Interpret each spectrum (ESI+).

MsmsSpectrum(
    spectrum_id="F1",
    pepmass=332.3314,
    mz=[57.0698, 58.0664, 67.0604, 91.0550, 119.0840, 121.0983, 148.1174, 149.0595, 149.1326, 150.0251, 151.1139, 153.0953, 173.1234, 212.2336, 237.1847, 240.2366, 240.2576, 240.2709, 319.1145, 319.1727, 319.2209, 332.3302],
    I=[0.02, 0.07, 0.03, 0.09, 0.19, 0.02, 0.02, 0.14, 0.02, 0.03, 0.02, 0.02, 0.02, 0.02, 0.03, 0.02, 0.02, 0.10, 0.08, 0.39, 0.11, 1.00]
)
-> Ion formula probably C23H42N+. RT = 80 s

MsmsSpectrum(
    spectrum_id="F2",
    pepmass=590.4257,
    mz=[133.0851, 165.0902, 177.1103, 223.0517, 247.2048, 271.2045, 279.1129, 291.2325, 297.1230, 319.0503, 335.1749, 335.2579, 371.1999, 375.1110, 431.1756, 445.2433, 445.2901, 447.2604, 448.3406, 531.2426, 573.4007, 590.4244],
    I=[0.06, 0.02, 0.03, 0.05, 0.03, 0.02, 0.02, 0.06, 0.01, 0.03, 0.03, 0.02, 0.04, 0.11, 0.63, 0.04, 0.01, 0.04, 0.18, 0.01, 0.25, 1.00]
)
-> Ion formula probably C31H60NO9+. A better scan would help confirm this. RT = 81 s

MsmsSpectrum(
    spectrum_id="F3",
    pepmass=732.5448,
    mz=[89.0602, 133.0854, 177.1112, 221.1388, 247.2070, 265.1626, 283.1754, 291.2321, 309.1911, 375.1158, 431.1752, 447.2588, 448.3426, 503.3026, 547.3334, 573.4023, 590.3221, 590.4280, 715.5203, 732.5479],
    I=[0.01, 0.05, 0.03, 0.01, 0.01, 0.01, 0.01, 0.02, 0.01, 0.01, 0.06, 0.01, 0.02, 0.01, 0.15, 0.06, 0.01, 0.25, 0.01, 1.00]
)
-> Ion formula probably C36H78NO13+. A better scan would help confirm this. RT = 81 s

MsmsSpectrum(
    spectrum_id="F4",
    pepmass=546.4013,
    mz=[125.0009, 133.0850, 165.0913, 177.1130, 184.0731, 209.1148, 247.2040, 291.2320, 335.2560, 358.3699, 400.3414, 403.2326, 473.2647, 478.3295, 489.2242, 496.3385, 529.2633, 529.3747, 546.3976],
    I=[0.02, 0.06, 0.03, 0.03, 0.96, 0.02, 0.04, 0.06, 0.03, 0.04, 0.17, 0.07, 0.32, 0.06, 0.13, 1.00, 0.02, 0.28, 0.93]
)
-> Precursor loses NH3 to 529.3747, C6H10O4 to 400.3414. RT = 84 s

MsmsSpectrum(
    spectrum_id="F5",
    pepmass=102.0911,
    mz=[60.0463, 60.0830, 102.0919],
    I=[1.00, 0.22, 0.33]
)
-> Ion formula probably C5H12NO+. Some main peaks are unassigned, so the spectrum may be mixed. RT = 85 s

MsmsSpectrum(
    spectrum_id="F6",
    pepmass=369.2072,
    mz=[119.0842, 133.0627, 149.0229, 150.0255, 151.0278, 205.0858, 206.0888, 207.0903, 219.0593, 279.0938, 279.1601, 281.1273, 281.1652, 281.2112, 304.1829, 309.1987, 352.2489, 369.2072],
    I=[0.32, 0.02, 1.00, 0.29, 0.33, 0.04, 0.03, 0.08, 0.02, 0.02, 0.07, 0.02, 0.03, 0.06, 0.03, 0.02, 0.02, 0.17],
    label=["", "", "C8H5O3+", "", "", "C12H13O3+", "", "", "", "", "C16H23O4+ (loss of C7H6)", "", "", "", "", "", "", "C23H29O4+ (precursor)"]
)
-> Ion formula probably C23H29O4+. A better scan would help confirm this. RT = 85 s

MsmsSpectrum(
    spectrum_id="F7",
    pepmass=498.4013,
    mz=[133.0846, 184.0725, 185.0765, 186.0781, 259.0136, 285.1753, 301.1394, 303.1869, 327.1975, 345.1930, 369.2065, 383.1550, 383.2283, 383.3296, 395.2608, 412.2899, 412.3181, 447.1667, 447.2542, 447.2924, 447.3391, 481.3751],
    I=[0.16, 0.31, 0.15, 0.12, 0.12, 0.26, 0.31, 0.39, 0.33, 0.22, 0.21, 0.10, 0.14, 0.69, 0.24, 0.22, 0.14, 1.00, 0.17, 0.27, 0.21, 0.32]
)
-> Precursor loses NH3 to 481.3751. RT = 86 s

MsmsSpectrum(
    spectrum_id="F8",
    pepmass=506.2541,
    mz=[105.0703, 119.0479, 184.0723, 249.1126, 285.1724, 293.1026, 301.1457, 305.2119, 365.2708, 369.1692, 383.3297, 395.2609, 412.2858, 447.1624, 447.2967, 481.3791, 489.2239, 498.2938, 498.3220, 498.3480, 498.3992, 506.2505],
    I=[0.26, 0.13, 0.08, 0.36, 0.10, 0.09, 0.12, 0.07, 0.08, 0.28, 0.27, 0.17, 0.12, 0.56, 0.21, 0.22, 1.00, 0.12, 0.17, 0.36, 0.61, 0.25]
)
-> Ion formula probably C30H36NO6+. RT = 86 s

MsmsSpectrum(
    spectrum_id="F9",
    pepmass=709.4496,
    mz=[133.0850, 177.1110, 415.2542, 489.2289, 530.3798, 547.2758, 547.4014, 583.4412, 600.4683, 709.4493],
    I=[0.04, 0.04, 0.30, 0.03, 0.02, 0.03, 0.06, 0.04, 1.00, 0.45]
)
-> Formula candidates: C37H66NaO11+ (score 0.15, explains 92%). RT = 87 s

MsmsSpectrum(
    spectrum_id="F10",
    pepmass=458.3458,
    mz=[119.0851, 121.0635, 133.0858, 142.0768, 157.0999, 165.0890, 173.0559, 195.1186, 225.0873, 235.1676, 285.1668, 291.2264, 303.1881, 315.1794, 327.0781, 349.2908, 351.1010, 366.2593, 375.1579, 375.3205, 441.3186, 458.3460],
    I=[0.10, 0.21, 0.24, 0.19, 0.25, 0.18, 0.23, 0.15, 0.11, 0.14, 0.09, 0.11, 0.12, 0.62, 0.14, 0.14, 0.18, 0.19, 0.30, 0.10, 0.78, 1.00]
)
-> Precursor loses NH3 to 441.3186. By mass alone: 119.0851 C9H11+. RT = 88 s

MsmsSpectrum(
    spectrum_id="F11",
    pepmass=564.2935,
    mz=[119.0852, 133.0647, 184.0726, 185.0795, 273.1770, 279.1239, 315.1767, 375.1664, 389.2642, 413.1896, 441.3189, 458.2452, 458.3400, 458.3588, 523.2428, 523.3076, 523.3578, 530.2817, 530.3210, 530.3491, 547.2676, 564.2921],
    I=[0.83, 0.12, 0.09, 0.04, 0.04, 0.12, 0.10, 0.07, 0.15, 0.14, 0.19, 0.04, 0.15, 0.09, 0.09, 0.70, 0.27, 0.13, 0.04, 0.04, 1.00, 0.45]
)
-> Precursor loses NH3 to 547.2676. By mass alone: 119.0852 C9H11+. RT = 89 s

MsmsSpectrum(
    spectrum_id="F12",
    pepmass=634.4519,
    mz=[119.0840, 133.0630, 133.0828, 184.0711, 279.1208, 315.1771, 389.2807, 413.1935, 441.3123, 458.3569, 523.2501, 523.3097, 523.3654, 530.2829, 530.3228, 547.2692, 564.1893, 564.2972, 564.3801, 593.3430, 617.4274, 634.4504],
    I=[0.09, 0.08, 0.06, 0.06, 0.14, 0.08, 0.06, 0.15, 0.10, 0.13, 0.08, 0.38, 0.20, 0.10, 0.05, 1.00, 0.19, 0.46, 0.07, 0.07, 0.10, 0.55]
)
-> Ion formula probably C33H64NO10+. A better scan would help confirm this. Some main peaks are unassigned, so the spectrum may be mixed. RT = 89 s

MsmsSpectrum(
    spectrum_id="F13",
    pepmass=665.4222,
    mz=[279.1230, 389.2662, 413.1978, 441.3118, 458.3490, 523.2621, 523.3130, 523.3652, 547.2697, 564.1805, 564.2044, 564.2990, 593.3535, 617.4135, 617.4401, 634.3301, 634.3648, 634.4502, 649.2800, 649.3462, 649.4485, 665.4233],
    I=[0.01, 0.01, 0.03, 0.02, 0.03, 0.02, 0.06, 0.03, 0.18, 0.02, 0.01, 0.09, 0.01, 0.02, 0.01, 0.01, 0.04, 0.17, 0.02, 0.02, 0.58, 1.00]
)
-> Ion formula probably C32H66KO11+. Another ion of the same compound would help confirm this. RT = 89 s

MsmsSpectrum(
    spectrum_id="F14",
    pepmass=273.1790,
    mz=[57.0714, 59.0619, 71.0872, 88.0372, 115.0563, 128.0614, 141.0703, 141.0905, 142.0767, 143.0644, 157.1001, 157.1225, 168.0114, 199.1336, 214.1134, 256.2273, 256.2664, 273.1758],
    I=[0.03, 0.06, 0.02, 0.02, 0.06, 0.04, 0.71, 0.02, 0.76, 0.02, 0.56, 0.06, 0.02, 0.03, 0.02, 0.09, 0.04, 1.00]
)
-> Formula candidates: C13H25N2O4+ (score 0.16, explains 60%). RT = 90 s

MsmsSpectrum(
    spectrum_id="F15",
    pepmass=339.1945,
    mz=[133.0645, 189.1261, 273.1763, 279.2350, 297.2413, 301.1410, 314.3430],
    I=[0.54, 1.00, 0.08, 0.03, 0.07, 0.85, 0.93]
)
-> Ion formula probably C22H27O3+. Some main peaks are unassigned, so the spectrum may be mixed. RT = 91 s

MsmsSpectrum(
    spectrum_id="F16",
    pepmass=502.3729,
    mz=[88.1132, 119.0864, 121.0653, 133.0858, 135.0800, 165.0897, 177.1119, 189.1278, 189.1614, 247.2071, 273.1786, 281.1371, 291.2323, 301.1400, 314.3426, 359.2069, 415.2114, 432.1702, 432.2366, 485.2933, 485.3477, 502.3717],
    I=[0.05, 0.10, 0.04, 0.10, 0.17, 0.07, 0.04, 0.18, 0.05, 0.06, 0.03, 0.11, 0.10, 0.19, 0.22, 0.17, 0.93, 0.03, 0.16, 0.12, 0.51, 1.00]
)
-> Precursor loses NH3 to 485.3477. By mass alone: 119.0864 C9H11+. RT = 91 s

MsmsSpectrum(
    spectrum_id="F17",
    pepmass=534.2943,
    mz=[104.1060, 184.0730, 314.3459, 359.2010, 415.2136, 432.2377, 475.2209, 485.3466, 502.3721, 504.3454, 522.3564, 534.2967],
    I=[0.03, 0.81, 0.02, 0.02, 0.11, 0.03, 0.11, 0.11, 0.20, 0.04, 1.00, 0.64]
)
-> Ion formula probably C24H50KNO7P+. RT = 91 s

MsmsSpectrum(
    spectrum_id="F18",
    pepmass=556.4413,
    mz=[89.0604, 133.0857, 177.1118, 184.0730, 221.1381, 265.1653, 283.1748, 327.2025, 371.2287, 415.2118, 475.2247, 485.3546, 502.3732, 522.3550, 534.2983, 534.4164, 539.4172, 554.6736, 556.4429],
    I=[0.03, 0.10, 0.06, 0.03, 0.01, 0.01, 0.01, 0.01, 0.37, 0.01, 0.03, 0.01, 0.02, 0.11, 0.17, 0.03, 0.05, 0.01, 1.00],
    label=["C4H9O2+", "C6H13O3+", "C8H17O4+", "", "", "", "", "", "C16H35O9+", "", "", "", "", "", "", "", "C28H59O9+ (loss of NH3)", "", "C28H62NO9+ (precursor)"]
)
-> Tentatively Octaethylene glycol monododecyl ether, CCCCCCCCCCCCOCCOCCOCCOCCOCCOCCOCCOCCO or a related isomer (C28H58O9, [M+NH4]+). Likely class: Organooxygen compounds. RT = 91 s.
Ranked candidates for C28H58O9 [M+NH4]+: 67% Octaethylene glycol monododecyl ether, CCCCCCCCCCCCOCCOCCOCCOCCOCCOCCOCCOCCO; 33% not listed

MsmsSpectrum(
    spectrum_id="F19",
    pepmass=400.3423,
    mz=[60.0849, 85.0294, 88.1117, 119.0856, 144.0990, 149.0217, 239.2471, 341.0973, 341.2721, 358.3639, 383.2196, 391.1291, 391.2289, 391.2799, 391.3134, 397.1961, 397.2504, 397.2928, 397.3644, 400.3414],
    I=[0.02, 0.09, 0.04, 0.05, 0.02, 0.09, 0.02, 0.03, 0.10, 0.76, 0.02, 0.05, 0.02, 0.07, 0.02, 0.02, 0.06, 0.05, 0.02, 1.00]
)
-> Ion formula probably C23H46NO4+. A better scan would help confirm this. RT = 93 s

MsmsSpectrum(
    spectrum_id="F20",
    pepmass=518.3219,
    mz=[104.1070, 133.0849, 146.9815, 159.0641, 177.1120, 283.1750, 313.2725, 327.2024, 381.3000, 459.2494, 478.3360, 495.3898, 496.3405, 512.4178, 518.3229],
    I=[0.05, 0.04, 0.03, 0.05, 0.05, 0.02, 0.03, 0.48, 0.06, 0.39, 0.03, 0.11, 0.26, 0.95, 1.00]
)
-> The ion is C24H50NNaO7P+. RT = 93 s

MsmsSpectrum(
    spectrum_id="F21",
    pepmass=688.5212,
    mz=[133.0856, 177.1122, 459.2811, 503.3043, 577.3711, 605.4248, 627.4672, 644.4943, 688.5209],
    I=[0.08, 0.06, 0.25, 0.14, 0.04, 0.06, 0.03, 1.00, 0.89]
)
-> Ion formula probably C34H74NO12+. A better scan would help confirm this. RT = 94 s

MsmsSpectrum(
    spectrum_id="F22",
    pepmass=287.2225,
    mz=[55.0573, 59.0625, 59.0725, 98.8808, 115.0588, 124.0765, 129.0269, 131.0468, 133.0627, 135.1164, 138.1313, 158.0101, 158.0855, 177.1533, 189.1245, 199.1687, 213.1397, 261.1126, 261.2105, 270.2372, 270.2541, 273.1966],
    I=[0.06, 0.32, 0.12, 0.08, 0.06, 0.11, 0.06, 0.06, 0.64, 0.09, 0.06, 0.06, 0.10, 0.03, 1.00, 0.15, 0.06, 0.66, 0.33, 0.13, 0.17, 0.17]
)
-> Ion formula probably C16H31O4+. Another ion of the same compound would help confirm this. Some main peaks are unassigned, so the spectrum may be mixed. RT = 95 s

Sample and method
Organism: Mus musculus
Time: 1 year old
Material: retinal tissue
Genotype: ABCA1/ABCG1 double knockout, macrophage specific (LysM Cre)
Method: QTOF positive mode
Sex: female
Study: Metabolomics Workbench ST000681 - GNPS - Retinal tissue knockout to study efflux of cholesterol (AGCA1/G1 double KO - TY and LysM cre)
